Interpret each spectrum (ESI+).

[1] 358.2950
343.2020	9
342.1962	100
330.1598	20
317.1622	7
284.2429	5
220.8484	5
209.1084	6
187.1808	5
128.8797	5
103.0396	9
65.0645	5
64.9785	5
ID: Best ion formula, uncertain: C20H40NO4+. This scan alone may not settle the call. Retention 12.0 min.

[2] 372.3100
356.2116	60
356.1731	7
345.1791	6
344.1754	52
340.0324	6
331.1443	5
327.2044	8
283.2630	100	C18H35O2+ loss of C3H7NO2
133.0865	5
89.0600	19
73.0290	10	C3H5O2+
71.0861	6	C5H11+
67.0547	6	C5H7+
57.0706	12	C4H9+
ID: Best ion formula, uncertain: C21H42NO4+. This scan alone may not settle the call. Retention 12.0 min.

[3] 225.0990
183.0880	13	C7H11N4O2+ loss of C2H2O
179.0927	25	C8H11N4O+ loss of CH2O2
165.0773	10	C7H9N4O+ loss of C2H4O2
137.0824	26	C6H9N4+ loss of C3H4O3
125.0711	100	C6H9N2O+
124.0870	63	C6H10N3+
116.9721	12
113.0823	31	C4H9N4+
95.0859	33	C7H11+
81.0703	9	C6H9+
70.0612	22
67.0549	23	C5H7+
59.0612	24	C2H7N2+
55.0551	9	C4H7+
ID: Likely formula C9H12N4O3 ([M+H]+, ion C9H13N4O3+). This scan alone may not settle the call. Retention 12.0 min.

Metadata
MS platform: Q Exactive
Preparation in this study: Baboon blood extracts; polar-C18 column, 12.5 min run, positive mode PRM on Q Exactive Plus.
Run details: method: polar-C18, positive PRM, Q Exactive Plus; run type: pooled QC
Dataset: Massive UTEP BB Pos PRM 04192019
